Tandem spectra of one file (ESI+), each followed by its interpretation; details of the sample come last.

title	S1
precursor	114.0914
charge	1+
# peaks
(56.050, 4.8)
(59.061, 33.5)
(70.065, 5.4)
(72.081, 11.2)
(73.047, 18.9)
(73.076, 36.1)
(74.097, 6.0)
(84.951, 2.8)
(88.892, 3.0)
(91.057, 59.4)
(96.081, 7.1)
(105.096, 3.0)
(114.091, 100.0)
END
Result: Likely formula C6H11NO ([M+H]+, ion C6H12NO+). Much of the strong signal is not assigned to this ion. tR 604 s.

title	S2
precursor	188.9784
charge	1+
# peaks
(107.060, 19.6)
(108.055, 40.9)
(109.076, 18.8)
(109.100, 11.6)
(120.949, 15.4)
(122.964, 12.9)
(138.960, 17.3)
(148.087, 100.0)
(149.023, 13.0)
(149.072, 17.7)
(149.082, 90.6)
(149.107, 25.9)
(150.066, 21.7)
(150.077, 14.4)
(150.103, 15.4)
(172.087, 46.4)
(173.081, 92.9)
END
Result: Reads as inorganic or metal-containing ion. This scan alone may not settle the call. Confidence 0.78. tR 604 s.

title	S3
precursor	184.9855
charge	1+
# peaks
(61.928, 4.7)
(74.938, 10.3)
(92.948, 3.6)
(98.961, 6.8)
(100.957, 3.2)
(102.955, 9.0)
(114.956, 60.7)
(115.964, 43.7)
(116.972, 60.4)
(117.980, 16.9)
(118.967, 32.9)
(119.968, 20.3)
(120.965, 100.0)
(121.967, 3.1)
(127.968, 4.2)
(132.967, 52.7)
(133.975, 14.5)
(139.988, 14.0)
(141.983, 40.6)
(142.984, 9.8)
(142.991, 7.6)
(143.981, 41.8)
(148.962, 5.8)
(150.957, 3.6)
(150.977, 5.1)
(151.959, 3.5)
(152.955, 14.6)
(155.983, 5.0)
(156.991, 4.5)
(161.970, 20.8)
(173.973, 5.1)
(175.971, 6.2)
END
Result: Reads as inorganic or metal-containing ion. Confidence 0.80. tR 605 s.

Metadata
Source given for the study: food fermentation metagenome
Instrument: Q Exactive
Preparation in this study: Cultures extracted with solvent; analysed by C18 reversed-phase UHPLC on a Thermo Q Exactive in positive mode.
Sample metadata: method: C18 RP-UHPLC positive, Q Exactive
Project: cheese cultures - Jan 2018
Tags: cheese, bacteria, fungi, untargeted
